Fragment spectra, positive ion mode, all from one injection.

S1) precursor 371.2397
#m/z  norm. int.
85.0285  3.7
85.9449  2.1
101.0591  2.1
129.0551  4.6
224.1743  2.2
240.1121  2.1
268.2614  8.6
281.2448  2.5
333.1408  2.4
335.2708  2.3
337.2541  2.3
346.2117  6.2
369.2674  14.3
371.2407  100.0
Ion formula probably C20H35O6+. The call may need more than this one scan. Eluted at 5.6 min.

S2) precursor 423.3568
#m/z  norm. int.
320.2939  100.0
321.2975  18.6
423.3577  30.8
Likely formula C25H46N2O3 ([M+H]+, ion C25H47N2O3+). Likely class: Carboxylic acids and derivatives. Estimated probability 0.82. Eluted at 5.6 min.
Peaks: 423.3577 C25H47N2O3+ (precursor) | 320.2939 C21H38NO+
Structure candidates for C25H46N2O3 [M+H]+, most likely first: CCCCCC=CCC=CCCCCCCCC(=O)NCCC[N+](C)(C)CC(=O)[O-]: 0.46 | something else: 0.54

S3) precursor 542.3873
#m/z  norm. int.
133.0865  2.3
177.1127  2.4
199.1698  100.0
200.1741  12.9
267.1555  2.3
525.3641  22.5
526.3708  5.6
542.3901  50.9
[M+NH4]+ of C26H52O10, probably CCCCCCCCCC(=O)OCCOCCOCCOCCOCCOCCOCCOCCO. Likely class: Fatty Acyls. Estimated probability 0.70. Eluted at 5.7 min.
Peaks: 542.3901 C26H56NO10+ (precursor) | 525.3641 C26H53O10+ | 199.1698 C12H23O2+
Structure candidates for C26H52O10 [M+NH4]+, most likely first: CCCCCCCCCC(=O)OCCOCCOCCOCCOCCOCCOCCOCCO: 0.70 | something else: 0.30

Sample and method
Sample origin: Homo sapiens
Acquired on: maXis
Study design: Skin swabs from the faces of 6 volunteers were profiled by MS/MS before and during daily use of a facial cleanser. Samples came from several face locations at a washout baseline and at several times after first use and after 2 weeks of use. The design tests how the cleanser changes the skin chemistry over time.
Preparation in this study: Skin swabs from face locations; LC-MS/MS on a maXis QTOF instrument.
Material: facial skin swab
Treatment: Colgate facial cleanser
Time: day 14, 88 hours after use
Data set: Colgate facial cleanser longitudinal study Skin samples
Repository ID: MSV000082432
